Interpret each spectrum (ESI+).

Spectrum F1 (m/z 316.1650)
m/z 86.0968 41 C5H12N+, 130.0661 29 C9H8N+, 133.0657 54 C9H9O+, 146.0633 26, 171.1098 28, 179.0735 29 C13H9N+•, 291.2418 26, 298.1559 47 C17H20N3O2+, 314.2090 28, 316.1689 100 C17H22N3O3+ precursor
-> Best ion formula, uncertain: C17H22N3O3+. Estimated probability 0.61. Eluted at 3.0 min.
Structure candidates for C17H21N3O3 [M+H]+, most likely first: CC(C)CC1NC(=O)C2CC3(O)c4ccccc4NC3N2C1=O, p=0.21; something else, p=0.79

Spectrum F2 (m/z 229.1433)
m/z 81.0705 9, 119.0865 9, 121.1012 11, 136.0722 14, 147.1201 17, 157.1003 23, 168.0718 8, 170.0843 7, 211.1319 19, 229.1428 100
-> Best ion formula, uncertain: C12H21O4+. Eluted at 3.0 min.

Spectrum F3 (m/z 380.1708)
m/z 121.0666 30, 123.0445 100 C7H7O2+, 137.0560 11, 149.0597 88 C9H9O2+, 150.0620 11, 167.0691 69, 180.1023 21 C10H14NO2+, 378.2025 12, 378.2378 14, 380.1727 18 C19H26NO7+ precursor
-> Best ion formula, uncertain: C19H26NO7+. Estimated probability 0.61. Eluted at 3.0 min.

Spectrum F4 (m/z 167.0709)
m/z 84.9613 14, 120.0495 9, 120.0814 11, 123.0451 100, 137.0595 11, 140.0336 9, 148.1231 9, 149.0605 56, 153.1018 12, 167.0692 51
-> Precursor loses H2O to 149.0605, CH2O to 137.0595. Tentative formulas, best first: C9H11O3+ 0.93. If right, neutral C9H10O3, [M+H]+. Assuming C9H11O3+: fragment formulas: 149.0605 C9H9O2+, 137.0595 C8H9O2+, 123.0451 C7H7O2+. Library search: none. Eluted at 3.0 min.

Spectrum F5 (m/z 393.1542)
m/z 123.0446 14 C7H7O2+, 149.0597 73 C9H9O2+, 167.0705 100 C9H11O3+, 180.1049 16, 181.0943 11, 227.0926 26 C11H15O5+, 391.1448 9, 391.1755 15, 391.2158 11, 391.2579 12
-> Best ion formula, uncertain: C20H25O8+. Estimated probability 0.60. Eluted at 3.1 min.

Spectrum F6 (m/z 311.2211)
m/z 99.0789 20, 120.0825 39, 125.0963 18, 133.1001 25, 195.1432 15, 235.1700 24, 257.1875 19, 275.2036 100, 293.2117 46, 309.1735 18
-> Precursor loses H2O to 293.2117. Formula: undetermined. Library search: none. Eluted at 3.1 min.

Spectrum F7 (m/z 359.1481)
m/z 87.0452 20 C4H7O2+, 137.0597 86 C8H9O2+, 163.0735 36, 175.0757 79 C11H11O2+, 191.0741 17, 209.0813 23 C11H13O4+, 235.0951 100 C13H15O4+, 236.1002 14, 341.1361 45, 357.2095 15
-> Ion C20H23O6+, likely [M+H]+ of C20H22O6; structure open. A better scan would help confirm this. Estimated probability 0.79. Eluted at 3.1 min.

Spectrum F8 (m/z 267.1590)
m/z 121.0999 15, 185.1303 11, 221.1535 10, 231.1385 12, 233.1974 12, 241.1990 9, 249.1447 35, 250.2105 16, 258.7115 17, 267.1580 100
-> Ion C15H23O4+, likely [M+H]+ of C15H22O4; structure open. Eluted at 3.1 min.

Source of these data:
Organism: Mus musculus
Instrument: maXis
Preparation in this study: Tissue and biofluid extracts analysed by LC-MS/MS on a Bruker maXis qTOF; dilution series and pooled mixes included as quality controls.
Sample metadata: material: cecum; treatment: saline, Streptococcus
Dataset: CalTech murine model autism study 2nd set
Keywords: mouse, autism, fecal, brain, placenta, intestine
